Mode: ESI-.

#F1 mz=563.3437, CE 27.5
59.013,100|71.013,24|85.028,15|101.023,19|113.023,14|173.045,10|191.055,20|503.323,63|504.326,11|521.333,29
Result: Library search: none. No formula scored well. Precursor loses C2H2O to 521.333, C2H4O2 to 503.323.

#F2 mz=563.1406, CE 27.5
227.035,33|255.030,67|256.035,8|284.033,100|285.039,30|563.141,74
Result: Tentatively CC1OC(OC2C(Oc3c(-c4ccc(O)cc4)oc4cc(O)cc(O)c4c3=O)OCC(O)C2O)C(O)C(O)C1O or a related isomer (C26H28O14, [M-H]-). Class: Flavonoids. Estimated probability 0.53.
Peaks: m/z 227.035 C13H7O4- | m/z 284.033 C15H8O6-• | m/z 563.141 C26H27O14- precursor
Candidates for C26H28O14 [M-H]-, with the chance of each: Artabotryside B, CC1OC(OC2C(Oc3c(-c4ccc(O)cc4)oc4cc(O)cc(O)c4c3=O)OC(CO)C2O)C(O)C(O)C1O: 0.30 | CC1OC(OC2C(Oc3c(-c4ccc(O)cc4)oc4cc(O)cc(O)c4c3=O)OCC(O)C2O)C(O)C(O)C1O: 0.08 | none of these: 0.62

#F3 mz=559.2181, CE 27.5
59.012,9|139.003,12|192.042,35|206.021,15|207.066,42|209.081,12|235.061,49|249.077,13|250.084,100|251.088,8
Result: Tentative composition C29H35O11-. Estimated probability 0.83.
Peaks: m/z 192.042 C10H8O4-• | m/z 206.021 C10H6O5-• | m/z 207.066 C11H11O4- | m/z 209.081 C11H13O4- | m/z 235.061 C12H11O5- | m/z 249.077 C13H13O5- | m/z 250.084 C13H14O5-•

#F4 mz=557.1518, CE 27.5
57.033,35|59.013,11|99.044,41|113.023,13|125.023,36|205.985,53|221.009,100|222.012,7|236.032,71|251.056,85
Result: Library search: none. No formula scored well.

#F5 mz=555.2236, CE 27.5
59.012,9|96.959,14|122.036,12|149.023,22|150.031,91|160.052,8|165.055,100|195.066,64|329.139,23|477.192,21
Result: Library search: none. No formula scored well. Fragments with one fitting formula: 150.031 C6H4N3O2-, 122.036 C5H4N3O-.

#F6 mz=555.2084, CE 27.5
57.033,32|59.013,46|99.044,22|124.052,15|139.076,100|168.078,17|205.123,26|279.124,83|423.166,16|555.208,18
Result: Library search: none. No formula scored well. Precursor loses C5H8O4 to 423.166. Fragments with one fitting formula: 168.078 C7H10N3O2-, 124.052 C5H6N3O-.

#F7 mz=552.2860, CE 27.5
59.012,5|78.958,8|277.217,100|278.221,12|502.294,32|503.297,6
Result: A weak lead: LPC 18:3, C26H48NO7P, [M+Cl]-. Estimated probability 0.60.
Peaks: m/z 277.217 C18H29O2-

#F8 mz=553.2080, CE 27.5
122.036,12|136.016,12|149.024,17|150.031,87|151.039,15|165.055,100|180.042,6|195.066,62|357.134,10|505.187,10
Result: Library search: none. No formula scored well. Fragments with one fitting formula: 150.031 C6H4N3O2-, 122.036 C5H4N3O-.

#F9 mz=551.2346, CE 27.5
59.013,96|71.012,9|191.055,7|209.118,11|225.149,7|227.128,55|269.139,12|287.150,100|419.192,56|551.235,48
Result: C24H39O14-; most likely C24H40O14 as [M-H]-. No structure assigned. Estimated probability 0.90.
Peaks: m/z 191.055 C7H11O6- | m/z 209.118 C12H17O3- | m/z 225.149 C13H21O3- | m/z 227.128 C12H19O4- | m/z 269.139 C14H21O5- | m/z 287.150 C14H23O6- | m/z 419.192 C19H31O10- | m/z 551.235 C24H39O14- precursor

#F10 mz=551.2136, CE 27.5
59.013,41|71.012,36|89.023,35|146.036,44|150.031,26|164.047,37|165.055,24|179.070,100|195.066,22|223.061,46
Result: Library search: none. No formula scored well. Fragments with one fitting formula: 150.031 C6H4N3O2-.

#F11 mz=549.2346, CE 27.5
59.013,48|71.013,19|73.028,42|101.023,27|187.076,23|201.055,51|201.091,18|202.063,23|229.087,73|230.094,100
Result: Tentative composition C28H37O11-. Estimated probability 0.83.
Peaks: m/z 187.076 C12H11O2- | m/z 201.055 C12H9O3- | m/z 201.091 C13H13O2- | m/z 202.063 C12H10O3-• | m/z 229.087 C14H13O3- | m/z 230.094 C14H14O3-•

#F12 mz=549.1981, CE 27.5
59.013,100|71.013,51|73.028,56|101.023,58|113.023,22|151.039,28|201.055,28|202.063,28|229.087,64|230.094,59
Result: Tentative composition C27H33O12-. This spectrum alone may not be enough to confirm it.

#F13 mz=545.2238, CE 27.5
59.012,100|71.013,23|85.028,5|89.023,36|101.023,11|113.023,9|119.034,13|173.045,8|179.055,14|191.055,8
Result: Tentative composition C25H37O13-. This spectrum alone may not be enough to confirm it.

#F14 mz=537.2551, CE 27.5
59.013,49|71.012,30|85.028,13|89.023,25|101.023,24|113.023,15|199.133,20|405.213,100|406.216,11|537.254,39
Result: Tentative composition C24H41O13-. This spectrum alone may not be enough to confirm it.

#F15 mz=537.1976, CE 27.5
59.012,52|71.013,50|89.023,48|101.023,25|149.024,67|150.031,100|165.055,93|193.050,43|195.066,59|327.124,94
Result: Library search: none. No formula scored well. Fragments with one fitting formula: 150.031 C6H4N3O2-.

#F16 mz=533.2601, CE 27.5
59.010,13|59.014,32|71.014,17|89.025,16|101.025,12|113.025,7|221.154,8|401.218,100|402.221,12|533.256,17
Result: C25H41O12-; most likely C25H42O12 as [M-H]-. No structure assigned. Estimated probability 0.74.
Peaks: m/z 59.014 C2H3O2- | m/z 71.014 C3H3O2- | m/z 89.025 C3H5O3- | m/z 101.025 C4H5O3- | m/z 113.025 C5H5O3- | m/z 221.154 C14H21O2- | m/z 401.218 C20H33O8- | m/z 533.256 C25H41O12- precursor

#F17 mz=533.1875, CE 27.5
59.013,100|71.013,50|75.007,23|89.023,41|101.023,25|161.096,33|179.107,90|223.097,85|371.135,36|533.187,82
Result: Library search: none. No formula scored well. Precursor loses C6H10O5 to 371.135.

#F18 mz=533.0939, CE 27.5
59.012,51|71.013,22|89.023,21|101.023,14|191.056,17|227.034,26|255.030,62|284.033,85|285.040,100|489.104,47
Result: Tentatively UNII-Y21Y84KXUM, O=C(O)CC(=O)OCC1OC(Oc2c(-c3ccc(O)cc3)oc3cc(O)cc(O)c3c2=O)C(O)C(O)C1O or a related isomer (C24H22O14, [M-H]-). Estimated probability 0.51.
Peaks: m/z 191.056 C7H11O6- | m/z 284.033 C15H8O6-• | m/z 285.040 C15H9O6- | m/z 489.104 C23H21O12- (CO2 lost)
Candidates for C24H22O14 [M-H]-, with the chance of each: UNII-Y21Y84KXUM, O=C(O)CC(=O)OCC1OC(Oc2c(-c3ccc(O)cc3)oc3cc(O)cc(O)c3c2=O)C(O)C(O)C1O: 0.22 | none of these: 0.78

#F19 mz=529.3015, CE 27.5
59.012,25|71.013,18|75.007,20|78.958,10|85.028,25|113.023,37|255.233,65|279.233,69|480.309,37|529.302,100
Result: C27H45O10-; most likely C27H46O10 as [M-H]-. No structure assigned.

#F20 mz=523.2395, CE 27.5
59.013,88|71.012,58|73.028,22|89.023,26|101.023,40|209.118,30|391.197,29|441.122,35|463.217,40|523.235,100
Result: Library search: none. No formula scored well. Precursor loses C5H8O4 to 391.197.

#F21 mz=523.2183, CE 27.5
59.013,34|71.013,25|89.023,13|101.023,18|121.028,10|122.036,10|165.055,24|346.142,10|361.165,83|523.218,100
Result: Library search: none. No formula scored well. Precursor loses C6H10O5 to 361.165. Fragments with one fitting formula: 122.036 C5H4N3O-.

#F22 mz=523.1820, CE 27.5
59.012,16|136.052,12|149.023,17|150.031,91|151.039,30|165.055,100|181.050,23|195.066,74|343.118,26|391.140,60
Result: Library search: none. No formula scored well. Precursor loses C5H8O4 to 391.140, C6H12O6 to 343.118. Fragments with one fitting formula: 150.031 C6H4N3O2-.

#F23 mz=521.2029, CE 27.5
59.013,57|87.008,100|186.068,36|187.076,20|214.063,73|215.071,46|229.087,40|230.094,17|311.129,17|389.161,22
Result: Tentative composition C26H33O11-. Estimated probability 0.85.
Peaks: m/z 186.068 C12H10O2-• | m/z 187.076 C12H11O2- | m/z 214.063 C13H10O3-• | m/z 229.087 C14H13O3- | m/z 311.129 C19H19O4- | m/z 389.161 C21H25O7-
Candidates for C25H32O9 [M+HCOO]-, with the chance of each: COc1cc(=O)oc(C=CC=CC=CC2OC3(C)C(C(C)O)OC(C)(C2O)C3OC(C)=O)c1C: 0.21 | none of these: 0.79

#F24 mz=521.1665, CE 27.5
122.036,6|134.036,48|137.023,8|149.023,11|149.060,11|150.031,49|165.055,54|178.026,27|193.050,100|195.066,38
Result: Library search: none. No formula scored well. Fragments with one fitting formula: 150.031 C6H4N3O2-, 122.036 C5H4N3O-.

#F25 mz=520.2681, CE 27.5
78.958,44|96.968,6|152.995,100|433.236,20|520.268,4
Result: Tentative composition C24H43NO9P-. This spectrum alone may not be enough to confirm it.

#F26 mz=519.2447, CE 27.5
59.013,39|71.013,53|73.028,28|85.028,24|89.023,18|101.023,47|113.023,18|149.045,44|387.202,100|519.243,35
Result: Tentative composition C24H39O12-. This spectrum alone may not be enough to confirm it.

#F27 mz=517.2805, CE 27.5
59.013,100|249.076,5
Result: Composition C29H41O8-; not identified further.

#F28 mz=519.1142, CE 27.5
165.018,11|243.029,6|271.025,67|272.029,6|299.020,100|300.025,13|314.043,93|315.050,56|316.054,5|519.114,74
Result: Tentatively isorhamnetin 3-(6''-acetylgalactoside), COc1cc(-c2oc3cc(O)cc(O)c3c(=O)c2OC2OC(COC(C)=O)C(O)C(O)C2O)ccc1O or a related isomer (C24H24O13, [M-H]-). Class: Flavonoids. Estimated probability 0.52.
Peaks: m/z 243.029 C13H7O5- | m/z 314.043 C16H10O7-• | m/z 519.114 C24H23O13- precursor
Candidates for C24H24O13 [M-H]-, with the chance of each: isorhamnetin 3-(6''-acetylgalactoside), COc1cc(-c2oc3cc(O)cc(O)c3c(=O)c2OC2OC(COC(C)=O)C(O)C(O)C2O)ccc1O: 0.20 | none of these: 0.80

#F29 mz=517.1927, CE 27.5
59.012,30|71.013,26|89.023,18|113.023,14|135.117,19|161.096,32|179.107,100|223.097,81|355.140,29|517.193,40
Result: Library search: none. No formula scored well. Precursor loses C6H10O5 to 355.140.

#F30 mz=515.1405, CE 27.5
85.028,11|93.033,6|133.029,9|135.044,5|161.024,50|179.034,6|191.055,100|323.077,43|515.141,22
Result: Tentative composition C22H27O14-. This spectrum alone may not be enough to confirm it. Estimated probability 0.66.
Peaks: m/z 179.034 C9H7O4- | m/z 191.055 C7H11O6- | m/z 323.077 C15H15O8- | m/z 515.141 C22H27O14- precursor

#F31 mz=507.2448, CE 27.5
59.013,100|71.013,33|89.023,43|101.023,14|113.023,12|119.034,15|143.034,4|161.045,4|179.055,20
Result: Tentative composition C23H39O12-. This spectrum alone may not be enough to confirm it.

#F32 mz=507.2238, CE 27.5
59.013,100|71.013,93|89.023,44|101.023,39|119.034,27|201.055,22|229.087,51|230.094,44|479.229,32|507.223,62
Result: C26H35O10-; most likely C26H36O10 as [M-H]-. No structure assigned.

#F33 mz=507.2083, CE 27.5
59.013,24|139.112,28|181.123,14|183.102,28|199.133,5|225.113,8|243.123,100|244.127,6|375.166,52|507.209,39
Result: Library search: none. No formula scored well. Precursor loses C5H8O4 to 375.166, C12H20O10 to 183.102.

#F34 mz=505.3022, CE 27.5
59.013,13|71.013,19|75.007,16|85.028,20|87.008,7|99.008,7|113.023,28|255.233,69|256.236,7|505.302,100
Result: Tentative composition C25H45O10-. This spectrum alone may not be enough to confirm it.

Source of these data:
Study organism: Liriodendron chinense
Instrument: Q Exactive
Dataset: Reference metabolome of Liriodendron chinense, several tissues, redundant spectra removed
